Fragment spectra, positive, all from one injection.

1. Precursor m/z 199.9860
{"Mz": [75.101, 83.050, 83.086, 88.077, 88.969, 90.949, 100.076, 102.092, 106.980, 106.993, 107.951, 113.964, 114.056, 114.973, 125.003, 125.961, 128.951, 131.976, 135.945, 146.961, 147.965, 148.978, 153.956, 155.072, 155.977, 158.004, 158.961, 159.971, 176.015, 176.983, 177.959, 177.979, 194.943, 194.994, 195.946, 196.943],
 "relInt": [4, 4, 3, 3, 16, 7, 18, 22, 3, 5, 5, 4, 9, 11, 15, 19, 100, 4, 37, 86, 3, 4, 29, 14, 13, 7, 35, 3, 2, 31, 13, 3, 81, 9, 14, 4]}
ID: Likely inorganic or metal-containing ion. tR 1.4 min.

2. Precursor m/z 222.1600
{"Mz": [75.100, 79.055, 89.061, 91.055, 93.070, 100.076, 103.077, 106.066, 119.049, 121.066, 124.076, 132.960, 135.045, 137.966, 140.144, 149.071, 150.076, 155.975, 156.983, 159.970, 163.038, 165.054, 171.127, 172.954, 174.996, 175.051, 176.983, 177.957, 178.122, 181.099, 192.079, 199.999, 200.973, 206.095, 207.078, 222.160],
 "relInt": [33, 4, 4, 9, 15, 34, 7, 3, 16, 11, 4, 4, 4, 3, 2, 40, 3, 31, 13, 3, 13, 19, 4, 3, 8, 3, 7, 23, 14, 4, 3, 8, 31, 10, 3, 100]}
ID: C12H20N3O+; most likely C12H19N3O as [M+H]+. No structure assigned. tR 1.4 min.

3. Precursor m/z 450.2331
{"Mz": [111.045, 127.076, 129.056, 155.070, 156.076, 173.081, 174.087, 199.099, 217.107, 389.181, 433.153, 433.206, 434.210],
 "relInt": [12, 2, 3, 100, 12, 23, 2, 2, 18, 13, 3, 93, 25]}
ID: [M+NH4]+ of C20H32O10, probably 1,4,7,14,17,20-hexaoxacyclohexacosane-8,13,21,26-tetrone, O=C1CCCCC(=O)OCCOCCOC(=O)CCCCC(=O)OCCOCCO1. Class: Carboxylic acids and derivatives. tR 1.4 min.
Annotated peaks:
  m/z 111.045 C6H7O2+
  m/z 173.081 C8H13O4+
  m/z 217.107 C10H17O5+
  m/z 389.181 C18H29O9+ (C2H7NO lost)
  m/z 433.206 C20H33O10+ (NH3 lost)
Ranked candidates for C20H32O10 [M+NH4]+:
  1,4,7,14,17,20-hexaoxacyclohexacosane-8,13,21,26-tetrone, O=C1CCCCC(=O)OCCOCCOC(=O)CCCCC(=O)OCCOCCO1 0.73
  none of these 0.27

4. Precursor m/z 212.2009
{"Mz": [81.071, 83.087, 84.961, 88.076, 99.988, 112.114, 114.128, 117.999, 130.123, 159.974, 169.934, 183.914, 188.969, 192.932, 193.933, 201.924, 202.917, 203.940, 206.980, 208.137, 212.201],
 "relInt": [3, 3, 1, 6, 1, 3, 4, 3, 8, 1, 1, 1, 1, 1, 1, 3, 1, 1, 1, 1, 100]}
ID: C13H26NO+; most likely C13H25NO as [M+H]+. No structure assigned. tR 1.4 min.
Annotated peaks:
  m/z 81.071 C6H9+
  m/z 83.087 C6H11+
  m/z 88.076 C4H10NO+
  m/z 112.114 C7H14N+
  m/z 114.128 C7H16N+ (C6H10O lost)
  m/z 130.123 C7H16NO+ (C6H10 lost)
  m/z 212.201 precursor

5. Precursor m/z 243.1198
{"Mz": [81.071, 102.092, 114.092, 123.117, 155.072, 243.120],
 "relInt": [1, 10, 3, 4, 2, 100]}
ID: Ion formula probably C10H20NaO5+. Another ion of the same compound would help confirm this. tR 1.5 min.

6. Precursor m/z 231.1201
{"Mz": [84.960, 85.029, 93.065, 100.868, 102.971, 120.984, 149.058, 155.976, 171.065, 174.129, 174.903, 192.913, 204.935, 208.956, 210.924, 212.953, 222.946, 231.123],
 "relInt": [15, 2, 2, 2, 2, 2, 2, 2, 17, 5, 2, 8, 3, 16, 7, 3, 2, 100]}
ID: No confident formula. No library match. tR 1.5 min.

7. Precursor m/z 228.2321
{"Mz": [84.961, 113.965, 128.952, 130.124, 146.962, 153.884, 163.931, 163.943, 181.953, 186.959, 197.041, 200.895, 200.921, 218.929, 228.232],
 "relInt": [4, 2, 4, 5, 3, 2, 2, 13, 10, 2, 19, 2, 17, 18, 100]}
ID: Ion formula probably C14H30NO+. A better scan would help confirm this. tR 1.5 min.

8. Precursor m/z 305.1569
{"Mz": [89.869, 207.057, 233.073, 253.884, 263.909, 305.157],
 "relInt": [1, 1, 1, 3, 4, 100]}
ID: Ion formula probably C12H26NaO7+. A better scan would help confirm this. tR 1.5 min.

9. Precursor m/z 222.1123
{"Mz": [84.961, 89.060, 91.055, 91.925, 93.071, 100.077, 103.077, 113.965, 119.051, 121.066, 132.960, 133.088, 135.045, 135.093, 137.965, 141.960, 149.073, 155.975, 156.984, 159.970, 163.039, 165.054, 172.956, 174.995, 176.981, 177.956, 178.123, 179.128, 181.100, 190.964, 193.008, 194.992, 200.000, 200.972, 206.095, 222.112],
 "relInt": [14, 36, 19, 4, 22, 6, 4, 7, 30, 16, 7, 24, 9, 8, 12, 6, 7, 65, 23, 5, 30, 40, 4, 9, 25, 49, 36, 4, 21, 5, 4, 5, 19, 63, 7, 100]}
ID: Composition C12H16NO3+; not identified further. A better scan would help confirm this. tR 1.5 min.

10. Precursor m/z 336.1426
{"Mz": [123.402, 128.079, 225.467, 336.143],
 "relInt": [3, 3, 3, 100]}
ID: Composition C16H19N5NaO2+; not identified further. A better scan would help confirm this. tR 1.6 min.

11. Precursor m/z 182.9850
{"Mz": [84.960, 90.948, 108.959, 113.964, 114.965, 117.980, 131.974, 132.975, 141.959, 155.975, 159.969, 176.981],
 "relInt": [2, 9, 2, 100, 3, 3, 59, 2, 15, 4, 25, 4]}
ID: Likely inorganic or metal-containing ion. tR 1.6 min.

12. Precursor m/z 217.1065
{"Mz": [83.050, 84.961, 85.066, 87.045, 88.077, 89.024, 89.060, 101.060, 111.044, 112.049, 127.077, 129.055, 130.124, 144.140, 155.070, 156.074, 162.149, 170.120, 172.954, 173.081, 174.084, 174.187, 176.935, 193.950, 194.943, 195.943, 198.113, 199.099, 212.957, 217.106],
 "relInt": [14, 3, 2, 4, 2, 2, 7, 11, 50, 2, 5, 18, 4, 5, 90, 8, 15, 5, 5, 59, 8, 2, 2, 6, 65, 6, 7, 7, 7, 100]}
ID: [M+H]+ of C10H16O5; best candidate, uncertain: Lactone G (AA-DEG), O=C1CCCCC(=O)OCCOCCO1. A better scan would help confirm this. tR 1.6 min.
Annotated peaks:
  m/z 83.050 C5H7O+
  m/z 87.045 C4H7O2+
  m/z 89.060 C4H9O2+
  m/z 101.060 C5H9O2+
  m/z 111.044 C6H7O2+
  m/z 127.077 C7H11O2+ (C3H6O3 lost)
  m/z 129.055 C6H9O3+ (C4H8O2 lost)
  m/z 173.081 C8H13O4+ (C2H4O lost)
  m/z 217.106 precursor
Ranked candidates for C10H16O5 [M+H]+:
  Lactone G (AA-DEG), O=C1CCCCC(=O)OCCOCCO1 0.58
  none of these 0.42

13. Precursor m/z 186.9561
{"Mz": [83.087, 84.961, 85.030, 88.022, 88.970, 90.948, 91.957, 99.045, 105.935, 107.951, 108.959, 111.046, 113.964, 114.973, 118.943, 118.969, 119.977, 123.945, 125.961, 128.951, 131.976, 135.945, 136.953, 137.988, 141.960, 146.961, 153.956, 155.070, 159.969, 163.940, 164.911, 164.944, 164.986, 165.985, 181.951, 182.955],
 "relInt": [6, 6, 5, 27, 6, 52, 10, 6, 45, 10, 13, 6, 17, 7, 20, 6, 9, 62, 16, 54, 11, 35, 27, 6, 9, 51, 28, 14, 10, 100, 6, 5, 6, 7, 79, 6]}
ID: Likely inorganic or metal-containing ion. tR 1.6 min.

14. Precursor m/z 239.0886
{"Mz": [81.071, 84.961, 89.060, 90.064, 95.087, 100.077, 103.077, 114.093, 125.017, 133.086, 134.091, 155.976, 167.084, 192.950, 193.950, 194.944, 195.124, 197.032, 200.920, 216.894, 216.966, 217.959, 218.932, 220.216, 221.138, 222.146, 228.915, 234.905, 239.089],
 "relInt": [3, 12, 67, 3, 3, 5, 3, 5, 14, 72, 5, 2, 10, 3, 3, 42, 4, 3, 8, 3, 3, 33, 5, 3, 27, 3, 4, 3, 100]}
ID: Ion formula probably C10H16NaO5+. Another ion of the same compound would help confirm this. tR 1.6 min.

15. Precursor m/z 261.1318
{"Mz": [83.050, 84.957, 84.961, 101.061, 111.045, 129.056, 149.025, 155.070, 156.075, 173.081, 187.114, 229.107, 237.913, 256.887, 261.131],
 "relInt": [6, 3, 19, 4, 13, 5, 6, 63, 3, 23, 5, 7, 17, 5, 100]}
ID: Reads as magnesium adduct ion (MgC12H19N3O2+). tR 1.6 min.

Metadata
Species: Homo sapiens
MS platform: Q Exactive
Preparation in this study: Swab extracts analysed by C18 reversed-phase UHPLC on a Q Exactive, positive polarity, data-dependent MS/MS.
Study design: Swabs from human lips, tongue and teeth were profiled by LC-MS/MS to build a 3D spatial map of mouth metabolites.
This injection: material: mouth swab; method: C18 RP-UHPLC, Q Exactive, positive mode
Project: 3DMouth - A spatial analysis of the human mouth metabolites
Tags: Human, Swab, Mouth, Teeth
